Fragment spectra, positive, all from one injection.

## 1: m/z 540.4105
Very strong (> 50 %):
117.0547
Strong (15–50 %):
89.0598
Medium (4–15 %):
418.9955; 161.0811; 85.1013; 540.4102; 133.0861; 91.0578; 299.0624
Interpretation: Tentatively CCCCCCCCCCCCOCCOCCOCCOCCOCCOCCOCC(=O)OC or a related isomer (C27H54O9, [M+NH4]+). Likely class: Carboxylic acids and derivatives. tR 671 s.
Ranked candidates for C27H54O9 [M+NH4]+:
- 0.37 CCCCCCCCCCCCOCCOCCOCCOCCOCCOCCOCC(=O)OC
- 0.63 something else
Annotated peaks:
- m/z 85.1013 C6H13+
- m/z 89.0598 C4H9O2+
- m/z 117.0547 C5H9O3+
- m/z 133.0861 C6H13O3+
- m/z 161.0811 C7H13O4+
- m/z 540.4102 C27H58NO9+ (precursor)

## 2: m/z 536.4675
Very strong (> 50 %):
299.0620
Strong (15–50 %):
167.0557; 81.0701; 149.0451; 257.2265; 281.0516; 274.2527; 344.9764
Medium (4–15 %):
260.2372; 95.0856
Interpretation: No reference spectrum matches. No confident formula. Low-mass fragments fit 95.0856 C7H11+, 81.0701 C6H9+. tR 769 s.

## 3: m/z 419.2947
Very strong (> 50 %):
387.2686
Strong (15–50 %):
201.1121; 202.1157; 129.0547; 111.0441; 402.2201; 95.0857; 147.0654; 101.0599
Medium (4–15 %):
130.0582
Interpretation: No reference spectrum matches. No confident formula. Neutral losses: CH4O to 387.2686. Low-mass fragments fit 147.0654 C6H11O4+, 129.0547 C6H9O3+, 111.0441 C6H7O2+, 101.0599 C5H9O2+, 95.0857 C7H11+. tR 711 s.

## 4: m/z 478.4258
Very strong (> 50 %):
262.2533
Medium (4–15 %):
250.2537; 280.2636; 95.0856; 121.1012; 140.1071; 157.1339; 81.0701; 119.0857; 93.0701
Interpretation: Tentatively the lipid Cer 30:3;O2 (C30H55NO3, [M+H]+). tR 736 s.
Annotated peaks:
- m/z 81.0701 C6H9+
- m/z 93.0701 C7H9+
- m/z 95.0856 C7H11+
- m/z 119.0857 C9H11+
- m/z 121.1012 C9H13+
- m/z 140.1071 C8H14NO+
- m/z 250.2537 C17H32N+
- m/z 262.2533 C18H32N+
- m/z 280.2636 C18H34NO+

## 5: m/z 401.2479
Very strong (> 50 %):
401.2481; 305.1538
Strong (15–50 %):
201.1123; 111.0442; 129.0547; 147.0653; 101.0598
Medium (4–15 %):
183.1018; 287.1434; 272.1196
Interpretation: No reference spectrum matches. No confident formula. Low-mass fragments fit 147.0653 C6H11O4+, 129.0547 C6H9O3+, 111.0442 C6H7O2+, 101.0598 C5H9O2+. tR 688 s.

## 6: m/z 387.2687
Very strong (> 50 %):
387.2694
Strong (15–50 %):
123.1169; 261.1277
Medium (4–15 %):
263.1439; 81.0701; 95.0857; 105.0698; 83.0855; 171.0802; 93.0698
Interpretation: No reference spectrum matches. Formula candidates: C28H35O+, score 0.88. Assuming C28H35O+: fragment formulas: 263.1439 C19H19O+, 261.1277 C19H17O+, 171.0802 C12H11O+, 123.1169 C9H15+, 105.0698 C8H9+, 95.0857 C7H11+, 93.0698 C7H9+, 83.0855 C6H11+, 81.0701 C6H9+. tR 712 s.

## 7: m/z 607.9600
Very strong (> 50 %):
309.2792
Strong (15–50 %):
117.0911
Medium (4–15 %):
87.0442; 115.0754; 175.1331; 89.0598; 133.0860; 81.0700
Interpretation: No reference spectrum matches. No confident formula. Low-mass fragments fit 117.0911 C6H13O2+, 115.0754 C6H11O2+, 89.0598 C4H9O2+, 87.0442 C4H7O2+. tR 695 s.

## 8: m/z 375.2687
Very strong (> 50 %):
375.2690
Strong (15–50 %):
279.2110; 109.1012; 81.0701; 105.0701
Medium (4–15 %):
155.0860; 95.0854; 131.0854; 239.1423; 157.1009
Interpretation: Ion formula probably C27H35O+. tR 716 s.
Annotated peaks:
- m/z 81.0701 C6H9+
- m/z 95.0854 C7H11+
- m/z 105.0701 C8H9+
- m/z 109.1012 C8H13+
- m/z 131.0854 C10H11+
- m/z 155.0860 C12H11+
- m/z 157.1009 C12H13+
- m/z 239.1423 C17H19O+
- m/z 279.2110 C21H27+
- m/z 375.2690 C27H35O+ (precursor)

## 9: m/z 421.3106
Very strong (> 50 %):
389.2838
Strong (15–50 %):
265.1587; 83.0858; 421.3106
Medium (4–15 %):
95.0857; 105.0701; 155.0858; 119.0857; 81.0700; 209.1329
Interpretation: Ion formula probably C29H41O2+. This ion alone may not settle the call. tR 723 s.
Annotated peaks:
- m/z 81.0700 C6H9+
- m/z 83.0858 C6H11+
- m/z 95.0857 C7H11+
- m/z 105.0701 C8H9+
- m/z 119.0857 C9H11+
- m/z 155.0858 C12H11+
- m/z 209.1329 C16H17+
- m/z 265.1587 C19H21O+
- m/z 389.2838 C28H37O+
- m/z 421.3106 C29H41O2+ (precursor)

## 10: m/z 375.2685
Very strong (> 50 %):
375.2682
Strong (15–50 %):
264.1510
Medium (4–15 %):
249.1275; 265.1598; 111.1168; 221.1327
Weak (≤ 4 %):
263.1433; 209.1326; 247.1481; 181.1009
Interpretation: Ion formula probably C27H35O+. tR 739 s.
Annotated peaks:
- m/z 111.1168 C8H15+
- m/z 181.1009 C14H13+
- m/z 209.1326 C16H17+
- m/z 221.1327 C17H17+
- m/z 247.1481 C19H19+
- m/z 249.1275 C18H17O+
- m/z 263.1433 C19H19O+
- m/z 264.1510 C19H20O+•
- m/z 265.1598 C19H21O+
- m/z 375.2682 C27H35O+ (precursor)

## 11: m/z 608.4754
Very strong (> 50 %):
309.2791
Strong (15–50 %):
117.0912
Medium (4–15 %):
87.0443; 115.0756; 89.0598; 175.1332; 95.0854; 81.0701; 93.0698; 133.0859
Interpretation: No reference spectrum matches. Formula candidates: C32H66NO9+, score 0.15. Low-mass fragments fit 117.0912 C6H13O2+, 115.0756 C6H11O2+, 89.0598 C4H9O2+, 87.0443 C4H7O2+. tR 695 s.

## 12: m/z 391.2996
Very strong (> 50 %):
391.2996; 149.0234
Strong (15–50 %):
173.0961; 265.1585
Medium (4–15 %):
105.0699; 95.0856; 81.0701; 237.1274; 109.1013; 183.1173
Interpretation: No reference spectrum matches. No confident formula. Low-mass fragments fit 109.1013 C8H13+, 105.0699 C8H9+, 95.0856 C7H11+, 81.0701 C6H9+. tR 750 s.

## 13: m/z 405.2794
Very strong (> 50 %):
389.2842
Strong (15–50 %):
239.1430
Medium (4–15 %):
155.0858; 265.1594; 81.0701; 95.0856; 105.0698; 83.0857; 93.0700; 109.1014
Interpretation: The ion is C28H37O2+. This scan alone may not settle the call. tR 685 s.

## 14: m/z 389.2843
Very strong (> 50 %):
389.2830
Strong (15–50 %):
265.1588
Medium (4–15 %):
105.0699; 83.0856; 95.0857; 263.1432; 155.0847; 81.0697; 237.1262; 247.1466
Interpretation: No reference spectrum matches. Formula candidates: C28H37O+, score 0.52. Assuming C28H37O+: fragments: 265.1588 C19H21O+, 263.1432 C19H19O+, 155.0847 C12H11+, 105.0699 C8H9+, 95.0857 C7H11+, 83.0856 C6H11+, 81.0697 C6H9+. tR 730 s.

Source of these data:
Source given for the study: environmental samples
Acquired on: Q Exactive
Study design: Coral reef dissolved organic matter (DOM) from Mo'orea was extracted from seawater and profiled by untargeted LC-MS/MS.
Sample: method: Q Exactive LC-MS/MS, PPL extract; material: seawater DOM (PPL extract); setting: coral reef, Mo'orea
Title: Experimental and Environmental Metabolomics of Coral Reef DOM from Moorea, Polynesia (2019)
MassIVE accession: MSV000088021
